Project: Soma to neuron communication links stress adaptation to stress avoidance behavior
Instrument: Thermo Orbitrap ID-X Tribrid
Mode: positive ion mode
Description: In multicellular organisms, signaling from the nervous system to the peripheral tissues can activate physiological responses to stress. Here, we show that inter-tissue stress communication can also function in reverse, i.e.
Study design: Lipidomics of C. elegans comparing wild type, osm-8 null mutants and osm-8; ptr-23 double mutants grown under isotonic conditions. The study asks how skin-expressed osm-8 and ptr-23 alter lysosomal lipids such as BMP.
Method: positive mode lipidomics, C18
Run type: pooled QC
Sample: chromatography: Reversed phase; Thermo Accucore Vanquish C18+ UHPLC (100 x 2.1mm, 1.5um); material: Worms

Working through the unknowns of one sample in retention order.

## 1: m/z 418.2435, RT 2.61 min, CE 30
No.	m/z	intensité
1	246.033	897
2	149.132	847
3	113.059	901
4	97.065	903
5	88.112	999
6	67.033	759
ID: Ion formula probably C20H36NO8+. A better scan would help confirm this. Estimated probability 0.89.
Peak assignments: 149.132 C11H17+; 113.059 C6H9O2+; 97.065 C6H9O+; 88.112 C5H14N+

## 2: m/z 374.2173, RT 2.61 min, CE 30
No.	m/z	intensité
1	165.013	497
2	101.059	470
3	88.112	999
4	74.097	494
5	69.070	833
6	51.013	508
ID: Ion formula probably C18H32NO7+. A better scan would help confirm this. Estimated probability 0.74. The spectrum may be mixed.
Peak assignments: 101.059 C5H9O2+; 88.112 C5H14N+; 74.097 C4H12N+; 69.070 C5H9+

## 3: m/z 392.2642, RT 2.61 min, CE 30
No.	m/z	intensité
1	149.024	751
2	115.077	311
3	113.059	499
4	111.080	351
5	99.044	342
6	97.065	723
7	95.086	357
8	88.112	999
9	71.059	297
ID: Ion formula probably C19H38NO7+. Estimated probability 0.61. The spectrum may be mixed.
Peak assignments: 149.024 C8H5O3+; 113.059 C6H9O2+; 111.080 C7H11O+; 99.044 C5H7O2+; 97.065 C6H9O+; 95.086 C7H11+; 88.112 C5H14N+

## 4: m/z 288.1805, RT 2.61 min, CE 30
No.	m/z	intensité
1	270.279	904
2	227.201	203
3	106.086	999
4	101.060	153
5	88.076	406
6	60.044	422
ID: Ion formula probably C14H26NO5+. Estimated probability 0.76. The spectrum may be mixed.
Peak assignments: 106.086 C4H12NO2+; 101.060 C5H9O2+; 88.076 C4H10NO+; 60.044 C2H6NO+

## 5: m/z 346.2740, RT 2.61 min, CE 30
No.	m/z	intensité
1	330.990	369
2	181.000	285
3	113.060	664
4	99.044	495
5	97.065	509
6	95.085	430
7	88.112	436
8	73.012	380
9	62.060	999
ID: Ion formula probably C22H36NO2+. Estimated probability 0.85. The spectrum may be mixed.
Peak assignments: 113.060 C6H9O2+; 99.044 C5H7O2+; 97.065 C6H9O+; 95.085 C7H11+; 88.112 C5H14N+; 62.060 C2H8NO+

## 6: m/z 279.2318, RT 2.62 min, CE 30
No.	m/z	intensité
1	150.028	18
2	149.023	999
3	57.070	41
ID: The ion is C18H31O2+. A better scan would help confirm this. Much of the strong signal is not assigned to this ion. The spectrum may be mixed.

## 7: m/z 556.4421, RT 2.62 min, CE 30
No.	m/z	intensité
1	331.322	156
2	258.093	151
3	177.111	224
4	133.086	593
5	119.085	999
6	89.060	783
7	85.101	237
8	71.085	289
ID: Likely Octaethylene glycol monododecyl ether, CCCCCCCCCCCCOCCOCCOCCOCCOCCOCCOCCOCCO or a close isomer (C28H58O9, [M+NH4]+). Estimated probability 0.77.
Peak assignments: 177.111 C8H17O4+; 133.086 C6H13O3+; 119.085 C9H11+; 89.060 C4H9O2+; 85.101 C6H13+; 71.085 C5H11+
Chance of each structure for C28H58O9 [M+NH4]+: Octaethylene glycol monododecyl ether, CCCCCCCCCCCCOCCOCCOCCOCCOCCOCCOCCOCCO (77%); something else (23%)

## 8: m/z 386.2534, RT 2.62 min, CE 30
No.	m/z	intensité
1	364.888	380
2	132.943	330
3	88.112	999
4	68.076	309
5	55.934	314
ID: Ion formula probably C20H36NO6+. A better scan would help confirm this. Much of the strong signal is not assigned to this ion. The spectrum may be mixed.

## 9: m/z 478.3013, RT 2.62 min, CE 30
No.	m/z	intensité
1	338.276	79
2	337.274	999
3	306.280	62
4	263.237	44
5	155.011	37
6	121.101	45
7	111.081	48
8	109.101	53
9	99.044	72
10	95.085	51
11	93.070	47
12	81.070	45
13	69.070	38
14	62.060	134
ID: Ion formula probably C23H44NO9+. The call may need more than this one scan. Estimated probability 0.64. The spectrum may be mixed.
Peak assignments: 337.274 C21H37O3+; 263.237 C18H31O+; 121.101 C9H13+; 111.081 C7H11O+; 109.101 C8H13+; 99.044 C5H7O2+; 95.085 C7H11+; 93.070 C7H9+; 81.070 C6H9+

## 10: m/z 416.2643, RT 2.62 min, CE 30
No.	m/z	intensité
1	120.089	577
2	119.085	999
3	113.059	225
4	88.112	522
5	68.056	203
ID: Small ions: 119.085 C9H11+, 88.112 C5H14N+. No confident formula. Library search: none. The spectrum may be mixed.

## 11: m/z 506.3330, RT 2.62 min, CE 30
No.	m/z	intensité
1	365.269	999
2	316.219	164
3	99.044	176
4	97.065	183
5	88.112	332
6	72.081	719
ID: Small ions: 99.044 C5H7O2+, 97.065 C6H9O+, 88.112 C5H14N+, 72.081 C4H10N+. No confident formula. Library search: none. The spectrum may be mixed.

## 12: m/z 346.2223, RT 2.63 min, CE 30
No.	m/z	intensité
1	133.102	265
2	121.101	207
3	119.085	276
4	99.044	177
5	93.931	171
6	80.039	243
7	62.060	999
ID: Ion formula probably C17H32NO6+. A better scan would help confirm this. Estimated probability 0.89. The spectrum may be mixed.
Peak assignments: 133.102 C10H13+; 121.101 C9H13+; 119.085 C9H11+; 99.044 C5H7O2+; 62.060 C2H8NO+

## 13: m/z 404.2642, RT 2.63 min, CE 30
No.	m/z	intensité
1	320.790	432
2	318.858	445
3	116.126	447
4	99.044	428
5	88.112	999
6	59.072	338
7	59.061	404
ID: Ion formula probably C20H38NO7+. A better scan would help confirm this. Estimated probability 0.88.
Peak assignments: 99.044 C5H7O2+; 88.112 C5H14N+

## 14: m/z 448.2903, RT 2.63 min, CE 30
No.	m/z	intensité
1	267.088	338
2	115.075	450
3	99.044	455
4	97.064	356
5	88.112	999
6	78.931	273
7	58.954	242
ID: Formula candidates: C22H42NO8+, score 0.75. Under C22H42NO8+: main product ions: 115.075 C6H11O2+, 99.044 C5H7O2+, 97.064 C6H9O+. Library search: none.

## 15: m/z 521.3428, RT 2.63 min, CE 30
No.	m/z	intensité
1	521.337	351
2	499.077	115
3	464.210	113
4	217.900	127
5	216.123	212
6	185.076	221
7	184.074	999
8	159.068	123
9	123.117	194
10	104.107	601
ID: A weak lead: LPC 18:2, C26H50NO7P, [M+H]+. The selected precursor is its M+1 isotope peak. Estimated probability 0.67. The spectrum may be mixed.

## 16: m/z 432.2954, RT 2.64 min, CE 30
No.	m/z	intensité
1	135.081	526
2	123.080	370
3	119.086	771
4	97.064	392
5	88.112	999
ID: Ion formula probably C22H42NO7+. Estimated probability 0.64. The spectrum may be mixed.
Peak assignments: 135.081 C9H11O+; 123.080 C8H11O+; 119.086 C9H11+; 97.064 C6H9O+; 88.112 C5H14N+

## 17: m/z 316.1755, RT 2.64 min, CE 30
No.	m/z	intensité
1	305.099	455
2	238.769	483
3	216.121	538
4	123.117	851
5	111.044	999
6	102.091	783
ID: Ion formula probably C15H26NO6+. Estimated probability 0.81. The spectrum may be mixed.
Peak assignments: 123.117 C9H15+; 111.044 C6H7O2+; 102.091 C5H12NO+

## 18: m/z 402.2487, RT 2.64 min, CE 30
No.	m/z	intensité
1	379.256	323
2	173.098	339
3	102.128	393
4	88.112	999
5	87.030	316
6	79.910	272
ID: Ion formula probably C20H36NO7+. A better scan would help confirm this. Estimated probability 0.80. The spectrum may be mixed.
Peak assignments: 102.128 C6H16N+; 88.112 C5H14N+

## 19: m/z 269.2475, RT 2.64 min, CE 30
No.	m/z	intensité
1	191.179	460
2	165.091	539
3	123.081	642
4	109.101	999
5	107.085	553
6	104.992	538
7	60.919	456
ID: The ion is C17H33O2+. A better scan would help confirm this. Estimated probability 0.93. The spectrum may be mixed.
Peak assignments: 191.179 C14H23+ (loss of C3H10O2); 123.081 C8H11O+; 109.101 C8H13+; 107.085 C8H11+

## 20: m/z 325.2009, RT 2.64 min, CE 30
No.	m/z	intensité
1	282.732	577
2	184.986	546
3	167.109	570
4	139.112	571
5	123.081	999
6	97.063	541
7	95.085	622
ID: Ion formula probably C18H29O5+. The spectrum may be mixed.

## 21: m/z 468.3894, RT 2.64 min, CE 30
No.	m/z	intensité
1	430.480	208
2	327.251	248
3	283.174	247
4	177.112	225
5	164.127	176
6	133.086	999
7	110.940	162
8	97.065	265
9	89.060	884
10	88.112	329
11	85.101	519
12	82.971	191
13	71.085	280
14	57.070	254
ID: Ion formula probably C24H54NO7+. Estimated probability 0.76. The spectrum may be mixed.
Peak assignments: 283.174 C12H27O7+; 164.127 C7H18NO3+; 97.065 C6H9O+; 85.101 C6H13+; 71.085 C5H11+; 57.070 C4H9+

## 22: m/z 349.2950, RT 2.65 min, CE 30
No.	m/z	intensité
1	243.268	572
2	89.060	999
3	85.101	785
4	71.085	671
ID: Likely formula C19H40O5 ([M+H]+, ion C19H41O5+). Estimated probability 0.74. The spectrum may be mixed.
Peak assignments: 243.268 C16H35O+; 85.101 C6H13+; 71.085 C5H11+
Chance of each structure for C19H40O5 [M+H]+: 2-[2-[2-(2-undecoxyethoxy)ethoxy]ethoxy]ethanol, CCCCCCCCCCCOCCOCCOCCOCCO (26%); something else (74%)

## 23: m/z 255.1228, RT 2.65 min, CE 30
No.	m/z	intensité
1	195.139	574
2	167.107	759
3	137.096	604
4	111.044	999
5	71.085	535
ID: Ion formula probably C13H19O5+. A better scan would help confirm this. Estimated probability 0.88. The spectrum may be mixed.
Peak assignments: 167.107 C10H15O2+ (loss of C3H4O3); 137.096 C9H13O+; 111.044 C6H7O2+; 71.085 C5H11+

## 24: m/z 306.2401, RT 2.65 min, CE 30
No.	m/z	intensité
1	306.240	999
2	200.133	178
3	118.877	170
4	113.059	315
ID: The ion is C17H33NNaO2+. Another ion of the same compound would help confirm this. The spectrum may be mixed.

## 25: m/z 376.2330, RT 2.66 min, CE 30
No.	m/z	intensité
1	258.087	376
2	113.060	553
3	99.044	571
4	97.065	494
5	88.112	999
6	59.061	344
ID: The ion is C18H34NO7+. A better scan would help confirm this. Estimated probability 0.91.
Peak assignments: 113.060 C6H9O2+; 99.044 C5H7O2+; 97.065 C6H9O+; 88.112 C5H14N+

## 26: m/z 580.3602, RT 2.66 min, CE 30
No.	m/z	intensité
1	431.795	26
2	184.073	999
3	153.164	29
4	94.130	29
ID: Likely formula C28H54NO9P ([M+H]+, ion C28H55NO9P+). Class: Glycerophospholipids. A better scan would help confirm this. Estimated probability 0.87.
Peak assignments: 184.073 C5H15NO4P+

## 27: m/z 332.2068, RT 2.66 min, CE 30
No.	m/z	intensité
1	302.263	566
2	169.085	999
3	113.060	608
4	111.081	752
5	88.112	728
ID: Ion formula probably C16H30NO6+. A better scan would help confirm this. Estimated probability 0.89.
Peak assignments: 169.085 C9H13O3+; 113.060 C6H9O2+; 111.081 C7H11O+; 88.112 C5H14N+

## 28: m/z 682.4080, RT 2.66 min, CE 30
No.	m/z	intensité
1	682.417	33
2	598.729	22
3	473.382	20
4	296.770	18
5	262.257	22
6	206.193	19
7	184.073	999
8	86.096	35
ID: Probably PS 30:4, C36H62NO10P, as [M+H-H2O]+. Estimated probability 0.75.
Peak assignments: 184.073 C5H15NO4P+

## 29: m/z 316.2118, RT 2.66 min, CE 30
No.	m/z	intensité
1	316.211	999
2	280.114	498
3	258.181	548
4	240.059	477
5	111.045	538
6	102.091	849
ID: The ion is C16H30NO5+. A better scan would help confirm this. The spectrum may be mixed.
